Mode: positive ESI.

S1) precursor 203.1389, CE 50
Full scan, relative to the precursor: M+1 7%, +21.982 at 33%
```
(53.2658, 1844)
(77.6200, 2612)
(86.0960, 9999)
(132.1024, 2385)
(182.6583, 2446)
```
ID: C9H19N2O3+; most likely C9H18N2O3 as [M+H]+. No structure assigned. Estimated probability 0.98. tR 817 s.
Possible structures for C9H18N2O3 [M+H]+ (probability): Ala-Leu, CC(C)CC(NC(=O)C(C)N)C(=O)O: 0.39; Ala-Ile, CCC(C)C(NC(=O)C(C)N)C(=O)O: 0.10; none of these: 0.51
Peaks: 86.0960 C5H12N+; 132.1024 C6H14NO2+ loss of C3H5NO

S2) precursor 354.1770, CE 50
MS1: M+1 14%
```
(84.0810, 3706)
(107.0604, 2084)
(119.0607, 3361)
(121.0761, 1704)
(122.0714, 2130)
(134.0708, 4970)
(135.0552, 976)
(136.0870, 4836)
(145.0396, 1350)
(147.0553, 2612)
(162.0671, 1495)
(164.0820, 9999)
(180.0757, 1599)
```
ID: C15H24N5O5+; most likely C15H23N5O5 as [M+H]+. No structure assigned. Estimated probability 0.76. tR 817 s.
Peaks: 84.0810 C5H10N+; 107.0604 C6H7N2+; 119.0607 C7H7N2+; 121.0761 C7H9N2+; 122.0714 C6H8N3+; 134.0708 C7H8N3+; 135.0552 C7H7N2O+; 136.0870 C7H10N3+; 145.0396 C8H5N2O+; 147.0553 C8H7N2O+; 162.0671 C10H10O2+•; 164.0820 C8H10N3O+; 180.0757 C8H10N3O2+

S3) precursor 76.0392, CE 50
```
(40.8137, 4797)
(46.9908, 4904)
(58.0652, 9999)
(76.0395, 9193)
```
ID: Best ion formula, uncertain: C2H6NO2+. A better scan would help confirm this. Much of the strong signal is not assigned to this ion. tR 818 s.

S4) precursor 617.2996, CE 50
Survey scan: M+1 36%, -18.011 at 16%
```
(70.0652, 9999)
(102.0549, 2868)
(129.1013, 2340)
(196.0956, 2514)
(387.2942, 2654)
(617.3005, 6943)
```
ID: By mass alone: 102.0549 C4H8NO2+, 70.0652 C4H8N+. Commonly read as 70.0652 (proline immonium), though other structures fit. Formula: undetermined. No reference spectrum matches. tR 818 s.

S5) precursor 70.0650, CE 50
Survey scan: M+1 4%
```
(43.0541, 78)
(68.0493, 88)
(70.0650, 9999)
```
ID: The ion is C4H8N+. tR 819 s.

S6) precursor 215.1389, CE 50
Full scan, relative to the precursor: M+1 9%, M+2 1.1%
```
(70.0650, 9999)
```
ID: Likely H-Pro-Val-OH, CC(C)C(NC(=O)C1CCCN1)C(=O)O or a close isomer (C10H18N2O3, [M+H]+). Likely class: Carboxylic acids and derivatives. Estimated probability 0.78. tR 819 s.
Possible structures for C10H18N2O3 [M+H]+ (probability): H-Pro-Val-OH, CC(C)C(NC(=O)C1CCCN1)C(=O)O: 0.78; none of these: 0.22
Peaks: 70.0650 C4H8N+

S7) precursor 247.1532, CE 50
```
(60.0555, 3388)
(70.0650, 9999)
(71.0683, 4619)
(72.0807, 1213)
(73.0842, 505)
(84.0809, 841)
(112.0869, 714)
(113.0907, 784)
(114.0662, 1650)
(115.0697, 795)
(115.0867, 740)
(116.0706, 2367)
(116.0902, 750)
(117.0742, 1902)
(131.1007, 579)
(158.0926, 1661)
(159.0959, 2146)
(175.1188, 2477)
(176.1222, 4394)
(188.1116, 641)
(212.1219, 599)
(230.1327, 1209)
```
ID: By mass alone: 158.0926 C6H12N3O2+, 115.0867 C5H11N2O+, 114.0662 C4H8N3O+, 112.0869 C5H10N3+, 84.0809 C5H10N+, 72.0807 C4H10N+, 70.0650 C4H8N+. Commonly read as 70.0650 (proline immonium), though other structures fit. Formula: undetermined. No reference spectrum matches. The spectrum may be mixed. tR 819 s.

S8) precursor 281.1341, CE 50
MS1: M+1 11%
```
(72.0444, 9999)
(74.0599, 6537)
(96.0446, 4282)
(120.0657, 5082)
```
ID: Best ion formula, uncertain: C10H21N2O7+. Estimated probability 0.61. tR 819 s.
Possible structures for C10H20N2O7 [M+H]+ (probability): CC(O)C(NC1OC(CO)C(O)C(O)C1N)C(=O)O: 0.48; none of these: 0.52
Peaks: 72.0444 C3H6NO+; 74.0599 C3H8NO+; 96.0446 C5H6NO+; 120.0657 C4H10NO3+

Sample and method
Species: Escherichia coli
Mass spectrometer: Thermo Orbitrap Exploris 240
Dose: 4x MIC
Time: 4 h
Strain: clinical isolate
Material: culture supernatant
Dataset: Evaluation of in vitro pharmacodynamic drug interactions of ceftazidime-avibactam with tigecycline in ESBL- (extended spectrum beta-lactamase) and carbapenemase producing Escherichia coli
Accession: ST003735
